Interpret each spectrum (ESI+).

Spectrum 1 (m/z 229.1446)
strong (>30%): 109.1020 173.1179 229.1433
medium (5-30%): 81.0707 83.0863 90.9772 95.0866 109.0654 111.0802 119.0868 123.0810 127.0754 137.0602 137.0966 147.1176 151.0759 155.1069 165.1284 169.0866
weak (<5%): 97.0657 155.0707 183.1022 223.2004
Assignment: Low-mass fragments fit 165.1284 C11H17O+, 109.1020 C8H13+, 109.0654 C7H9O+, 95.0866 C7H11+, 83.0863 C6H11+, 81.0707 C6H9+. It comes off at 0.8 min. Collision energy 25.

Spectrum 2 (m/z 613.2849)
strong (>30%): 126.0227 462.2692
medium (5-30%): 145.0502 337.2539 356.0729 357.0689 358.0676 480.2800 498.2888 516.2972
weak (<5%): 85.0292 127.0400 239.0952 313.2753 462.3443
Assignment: C26H49N2O10S2+; most likely C26H45NO10S2 as [M+NH4]+. No structure assigned. It comes off at 0.9 min. Collision energy 25.
Possible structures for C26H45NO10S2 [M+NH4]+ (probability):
3-Sulfocholyltaurine, CC(CCC(=O)NCCS(=O)(=O)O)C1CCC2C3C(O)CC4CC(OS(=O)(=O)O)CCC4(C)C3CC(O)C12C (20%)
CC(CCC(=O)NCCS(=O)(=O)O)C1CCC2C3C(OS(=O)(=O)O)CC4CC(O)CCC4(C)C3CC(O)C12C (4%)
CC(CCC(=O)NCCS(=O)(=O)O)C1CCC2C3C(O)CC4CC(O)CCC4(C)C3CC(OS(=O)(=O)O)C12C (in silico) (3%)
none of these (73%)
Peaks:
357.0689: C12H21O8S2+
337.2539: C16H37N2O3S+
313.2753: C19H37O3+
239.0952: C13H19S2+
145.0502: C6H9O4+
127.0400: C6H7O3+
126.0227: C2H8NO3S+
85.0292: C4H5O2+

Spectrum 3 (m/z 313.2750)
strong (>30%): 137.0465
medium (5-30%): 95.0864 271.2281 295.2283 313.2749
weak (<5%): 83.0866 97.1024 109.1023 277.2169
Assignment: The ion is C19H37O3+. This scan alone may not settle the call. Much of the strong signal is not assigned to this ion. The spectrum may be mixed. It comes off at 0.9 min. Collision energy 25.

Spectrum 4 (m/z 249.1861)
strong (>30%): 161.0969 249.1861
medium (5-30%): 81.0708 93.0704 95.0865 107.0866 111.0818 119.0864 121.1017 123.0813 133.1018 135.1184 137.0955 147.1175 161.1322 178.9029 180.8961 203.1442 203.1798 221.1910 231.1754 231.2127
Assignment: Ion formula probably C16H25O2+. It comes off at 0.7 min. Collision energy 25.
Peaks:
249.1861: precursor
231.1754: C16H23O+ (loss of H2O)
221.1910: C15H25O+ (loss of CO)
203.1442: C14H19O+ (loss of C2H6O)
161.0969: C11H13O+ (loss of C5H12O)
147.1175: C11H15+ (loss of C5H10O2)
135.1184: C10H15+ (loss of C6H10O2)
133.1018: C10H13+ (loss of C6H12O2)
123.0813: C8H11O+ (loss of C8H14O)
121.1017: C9H13+ (loss of C7H12O2)
119.0864: C9H11+ (loss of C7H14O2)
111.0818: C7H11O+ (loss of C9H14O)
107.0866: C8H11+ (loss of C8H14O2)
95.0865: C7H11+ (loss of C9H14O2)
93.0704: C7H9+ (loss of C9H16O2)
81.0708: C6H9+ (loss of C10H16O2)

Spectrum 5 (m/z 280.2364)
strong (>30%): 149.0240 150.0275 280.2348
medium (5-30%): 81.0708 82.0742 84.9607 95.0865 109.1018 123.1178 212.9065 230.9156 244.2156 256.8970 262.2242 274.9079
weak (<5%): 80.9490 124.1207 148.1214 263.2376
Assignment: The ion is C18H31O2+. What was isolated is the M+1 isotope of that ion. The spectrum may be mixed. It comes off at 0.8 min. Collision energy 25.

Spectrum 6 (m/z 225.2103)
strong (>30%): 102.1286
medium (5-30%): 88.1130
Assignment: Unknown. It comes off at 0.9 min. Collision energy 25.

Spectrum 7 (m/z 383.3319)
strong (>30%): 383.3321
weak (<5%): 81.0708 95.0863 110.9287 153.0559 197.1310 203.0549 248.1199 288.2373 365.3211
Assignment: The ion is C27H43O+. This scan alone may not settle the call. It comes off at 0.9 min. Collision energy 25.

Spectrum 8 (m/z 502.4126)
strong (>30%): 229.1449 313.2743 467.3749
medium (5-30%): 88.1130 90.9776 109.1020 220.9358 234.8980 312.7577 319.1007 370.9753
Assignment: Ion formula probably C28H56NO6+. This scan alone may not settle the call. It comes off at 0.7 min. Collision energy 25.

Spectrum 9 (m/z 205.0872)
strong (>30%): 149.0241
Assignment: The ion is C12H13O3+. It comes off at 0.9 min. Collision energy 25.
Possible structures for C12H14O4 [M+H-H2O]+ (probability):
Diethyl phthalate, CCOC(=O)c1ccccc1C(=O)OCC (30%)
Monobutyl phthalate, CCCCOC(=O)c1ccccc1C(=O)O (4%)
none of these (66%)
Peaks:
149.0241: C8H5O3+ (loss of C4H8)

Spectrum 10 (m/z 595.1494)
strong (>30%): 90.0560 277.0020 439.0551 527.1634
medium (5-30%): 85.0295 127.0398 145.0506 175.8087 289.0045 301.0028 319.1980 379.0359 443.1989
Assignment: Low-mass fragments fit 145.0506 C6H9O4+, 127.0398 C6H7O3+, 90.0560 C3H8NO2+, 85.0295 C4H5O2+. It comes off at 0.9 min. Collision energy 25.

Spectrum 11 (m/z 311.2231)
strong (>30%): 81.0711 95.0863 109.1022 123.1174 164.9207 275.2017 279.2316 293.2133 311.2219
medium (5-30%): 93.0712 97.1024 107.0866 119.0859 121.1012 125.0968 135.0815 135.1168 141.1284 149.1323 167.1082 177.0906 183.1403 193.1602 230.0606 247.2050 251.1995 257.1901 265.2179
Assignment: The ion is C18H31O4+. It comes off at 0.7 min. Collision energy 25.
Peaks:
311.2219: precursor
293.2133: C18H29O3+ (loss of H2O)
265.2179: C17H29O2+ (loss of CH2O2)
193.1602: C13H21O+ (loss of C5H10O3)
183.1403: C11H19O2+ (loss of C7H12O2)
167.1082: C10H15O2+ (loss of C8H16O2)
141.1284: C9H17O+ (loss of C9H14O3)
135.0815: C9H11O+ (loss of C9H20O3)
125.0968: C8H13O+ (loss of C10H18O3)
123.1174: C9H15+ (loss of C9H16O4)
121.1012: C9H13+ (loss of C9H18O4)
119.0859: C9H11+ (loss of C9H20O4)
109.1022: C8H13+
107.0866: C8H11+
97.1024: C7H13+
95.0863: C7H11+
93.0712: C7H9+
81.0711: C6H9+

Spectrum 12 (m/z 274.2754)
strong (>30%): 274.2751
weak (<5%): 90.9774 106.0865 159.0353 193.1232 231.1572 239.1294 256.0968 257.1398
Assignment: Ion formula probably C16H36NO2+. It comes off at 0.8 min. Collision energy 25.

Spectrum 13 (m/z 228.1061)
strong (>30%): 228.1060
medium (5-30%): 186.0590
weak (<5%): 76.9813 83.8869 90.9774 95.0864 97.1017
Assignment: Mass differences fit C3H6 to 186.0590. Low-mass fragments fit 97.1017 C7H13+, 95.0864 C7H11+. The spectrum may be mixed. It comes off at 0.7 min. Collision energy 25.

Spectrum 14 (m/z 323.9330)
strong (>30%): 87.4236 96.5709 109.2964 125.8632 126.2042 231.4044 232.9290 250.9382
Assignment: Reads as inorganic or metal-containing ion. This scan alone may not settle the call. It comes off at 0.8 min. Collision energy 25.

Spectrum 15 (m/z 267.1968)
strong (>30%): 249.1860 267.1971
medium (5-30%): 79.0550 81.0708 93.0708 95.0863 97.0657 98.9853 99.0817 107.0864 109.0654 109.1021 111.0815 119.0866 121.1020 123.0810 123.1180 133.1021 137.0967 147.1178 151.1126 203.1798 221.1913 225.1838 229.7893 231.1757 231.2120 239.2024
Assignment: The ion is C16H27O3+. It comes off at 0.8 min. Collision energy 25.
Peaks:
267.1971: precursor
239.2024: C15H27O2+ (loss of CO)
231.1757: C16H23O+ (loss of 2 H2O)
221.1913: C15H25O+ (loss of CH2O2)
151.1126: C10H15O+ (loss of C6H12O2)
147.1178: C11H15+ (loss of C5H12O3)
137.0967: C9H13O+ (loss of C7H14O2)
133.1021: C10H13+ (loss of C6H14O3)
123.1180: C9H15+ (loss of C7H12O3)
123.0810: C8H11O+ (loss of C8H16O2)
121.1020: C9H13+ (loss of C7H14O3)
119.0866: C9H11+ (loss of C7H16O3)
111.0815: C7H11O+ (loss of C9H16O2)
109.1021: C8H13+ (loss of C8H14O3)
109.0654: C7H9O+ (loss of C9H18O2)
107.0864: C8H11+ (loss of C8H16O3)
99.0817: C6H11O+ (loss of C10H16O2)
97.0657: C6H9O+ (loss of C10H18O2)
95.0863: C7H11+ (loss of C9H16O3)
93.0708: C7H9+ (loss of C9H18O3)
81.0708: C6H9+ (loss of C10H18O3)
79.0550: C6H7+ (loss of C10H20O3)

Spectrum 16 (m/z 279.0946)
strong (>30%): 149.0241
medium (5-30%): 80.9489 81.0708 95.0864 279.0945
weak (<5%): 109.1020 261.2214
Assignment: Ion formula probably C18H16OP+. The call may need more than this one scan. Much of the strong signal is not assigned to this ion. The spectrum may be mixed. It comes off at 0.8 min. Collision energy 25.

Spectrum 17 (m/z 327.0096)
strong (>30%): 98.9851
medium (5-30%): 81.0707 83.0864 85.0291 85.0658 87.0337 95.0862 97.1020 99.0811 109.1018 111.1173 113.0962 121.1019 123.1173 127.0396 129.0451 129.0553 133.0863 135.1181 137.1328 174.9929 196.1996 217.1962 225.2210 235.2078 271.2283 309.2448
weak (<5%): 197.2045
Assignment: C9H19Cl3O4P+; most likely C9H18Cl3O4P as [M+H]+. No structure assigned. The spectrum may be mixed. It comes off at 0.9 min. Collision energy 25.

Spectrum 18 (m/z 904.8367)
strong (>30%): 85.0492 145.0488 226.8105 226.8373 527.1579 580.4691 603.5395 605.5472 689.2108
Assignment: Ion formula probably C57H110NO6+. Much of the strong signal is not assigned to this ion. It comes off at 0.9 min. Collision energy 25.

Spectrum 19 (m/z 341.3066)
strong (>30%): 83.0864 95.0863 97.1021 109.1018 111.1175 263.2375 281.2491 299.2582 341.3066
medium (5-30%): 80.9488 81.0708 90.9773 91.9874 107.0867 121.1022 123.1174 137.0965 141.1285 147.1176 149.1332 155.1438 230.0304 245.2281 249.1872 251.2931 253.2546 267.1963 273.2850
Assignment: C21H41O3+; most likely C21H40O3 as [M+H]+. No structure assigned. It comes off at 0.8 min. Collision energy 25.
Peaks:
341.3066: precursor
281.2491: C18H33O2+ (loss of C3H8O)
253.2546: C17H33O+ (loss of C4H8O2)
245.2281: C18H29+ (loss of C3H12O3)
155.1438: C10H19O+ (loss of C11H22O2)
149.1332: C11H17+ (loss of C10H24O3)
147.1176: C11H15+ (loss of C10H26O3)
141.1285: C9H17O+
137.0965: C9H13O+
123.1174: C9H15+
121.1022: C9H13+
111.1175: C8H15+
109.1018: C8H13+
107.0867: C8H11+
97.1021: C7H13+
95.0863: C7H11+
83.0864: C6H11+
81.0708: C6H9+

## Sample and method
Species: Mus musculus
Instrument: Thermo Q Exactive Plus Orbitrap
Genotype: wild type
Material: liver
Time: 16 weeks
Treatment: high-fat diet
Method: positive mode, reversed phase C18
This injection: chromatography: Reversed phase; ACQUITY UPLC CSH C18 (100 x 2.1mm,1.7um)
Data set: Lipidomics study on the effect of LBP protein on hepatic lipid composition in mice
